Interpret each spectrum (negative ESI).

{"id": "S1", "selected_ion_mz": 436.2821, "MZ": [78.9577, 196.0374, 239.2381, 140.0107, 436.2845, 152.9950, 375.2308, 110.9842, 240.2418, 122.0002, 167.0107, 237.2229, 267.2691, 114.0546], "int": [1000, 659, 646, 600, 137, 114, 60, 55, 48, 42, 31, 24, 21, 21], "assignment": ["", "C5H11NO5P-", "C16H31O-", "C2H7NO4P-", "C21H43NO6P- precursor", "C3H6O5P-", "C19H36O5P- (C2H7NO lost)", "", "", "C2H5NO3P-", "", "", "", ""]}
Call: Composition C21H43NO6P-; not identified further. Likely class: Glycerophospholipids. RT = 1.6 min CE 35.

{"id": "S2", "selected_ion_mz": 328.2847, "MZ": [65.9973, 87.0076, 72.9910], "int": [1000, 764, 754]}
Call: Tentative composition C19H38NO3-. RT = 1.3 min CE 35.

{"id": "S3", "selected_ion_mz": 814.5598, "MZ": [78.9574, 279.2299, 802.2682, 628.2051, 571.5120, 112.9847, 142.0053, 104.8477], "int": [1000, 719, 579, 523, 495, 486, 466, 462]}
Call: Tentative composition C44H81NO10P-. Some main peaks are unassigned, so the spectrum may be mixed. RT = 4.8 min CE 45.

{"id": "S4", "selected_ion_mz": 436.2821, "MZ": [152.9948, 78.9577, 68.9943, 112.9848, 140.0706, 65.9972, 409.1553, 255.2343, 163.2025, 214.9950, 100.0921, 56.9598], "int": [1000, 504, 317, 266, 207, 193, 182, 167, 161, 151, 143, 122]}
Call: Tentative composition C21H43NO6P-. RT = 1.1 min CE 35.

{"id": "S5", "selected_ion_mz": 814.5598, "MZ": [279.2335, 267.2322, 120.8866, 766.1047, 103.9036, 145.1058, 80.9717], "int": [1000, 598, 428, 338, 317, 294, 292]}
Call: Tentative composition C44H81NO10P-. Some main peaks are unassigned, so the spectrum may be mixed. RT = 5.7 min CE 45.

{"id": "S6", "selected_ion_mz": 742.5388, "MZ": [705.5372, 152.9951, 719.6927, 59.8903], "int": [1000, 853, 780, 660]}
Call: Tentative composition C41H77NO8P-. RT = 5.5 min CE 45.

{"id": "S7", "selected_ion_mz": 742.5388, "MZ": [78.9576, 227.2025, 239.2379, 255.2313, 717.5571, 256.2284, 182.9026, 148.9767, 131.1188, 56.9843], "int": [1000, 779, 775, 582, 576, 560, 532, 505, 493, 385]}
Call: Tentative composition C41H77NO8P-. RT = 6.1 min CE 45.

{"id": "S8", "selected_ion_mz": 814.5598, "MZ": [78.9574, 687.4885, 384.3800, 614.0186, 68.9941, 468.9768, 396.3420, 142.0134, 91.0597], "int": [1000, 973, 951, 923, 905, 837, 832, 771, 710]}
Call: Tentative composition C44H81NO10P-. RT = 6.7 min CE 45.

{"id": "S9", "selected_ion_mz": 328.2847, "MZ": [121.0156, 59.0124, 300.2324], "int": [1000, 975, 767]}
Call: Tentative composition C19H38NO3-. RT = 1.7 min CE 35.

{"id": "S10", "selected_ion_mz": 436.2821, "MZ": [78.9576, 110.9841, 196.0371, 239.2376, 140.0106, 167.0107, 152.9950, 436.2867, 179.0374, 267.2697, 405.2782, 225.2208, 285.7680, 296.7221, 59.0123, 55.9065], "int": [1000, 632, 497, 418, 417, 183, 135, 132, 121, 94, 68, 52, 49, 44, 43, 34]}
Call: Composition C21H43NO6P-; not identified further. RT = 1.9 min CE 35.

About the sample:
Organism: Homo sapiens
Instrument: Thermo LTQ XL
Preparation in this study: Tissue homogenized in 80% methanol, then dichloromethane/methanol (3:1) for lipids; dried extract. UPLC on C18 (50 x 2.1 mm, 1.7 um) with HRMS on Thermo LTQ XL, positive and negative modes.
Material: lung tissue
This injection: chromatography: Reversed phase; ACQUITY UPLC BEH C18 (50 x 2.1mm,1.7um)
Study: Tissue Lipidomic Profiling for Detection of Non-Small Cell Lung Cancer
